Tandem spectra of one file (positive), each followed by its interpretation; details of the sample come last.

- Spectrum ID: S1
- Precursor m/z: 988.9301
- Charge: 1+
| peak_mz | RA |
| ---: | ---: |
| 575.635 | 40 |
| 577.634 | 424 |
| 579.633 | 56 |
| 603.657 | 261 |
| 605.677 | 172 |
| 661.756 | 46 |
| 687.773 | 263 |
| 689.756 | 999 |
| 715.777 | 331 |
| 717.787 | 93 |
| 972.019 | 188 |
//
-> The ion is C63H122NO6+. A better scan would help confirm this. RT 73.8 min.

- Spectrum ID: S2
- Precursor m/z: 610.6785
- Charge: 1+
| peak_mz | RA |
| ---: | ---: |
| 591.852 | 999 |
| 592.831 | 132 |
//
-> Likely inorganic or metal-containing ion. A better scan would help confirm this. (p = 0.78). RT 73.8 min.

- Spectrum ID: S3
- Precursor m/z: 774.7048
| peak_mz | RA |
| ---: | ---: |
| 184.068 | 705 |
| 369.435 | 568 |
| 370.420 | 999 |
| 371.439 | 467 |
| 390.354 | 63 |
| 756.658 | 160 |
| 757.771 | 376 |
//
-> Tentative composition C53H90NO2+. What was isolated is the M+2 isotope of that ion. RT 73.8 min.

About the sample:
Source: Homo sapiens
Instrument: LTQ Orbitrap Velos
Material: primary lung fibroblasts
Method: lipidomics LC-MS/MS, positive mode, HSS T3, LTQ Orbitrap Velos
Time: 48 h
Treatment: icMERS-CoV infection
Dataset: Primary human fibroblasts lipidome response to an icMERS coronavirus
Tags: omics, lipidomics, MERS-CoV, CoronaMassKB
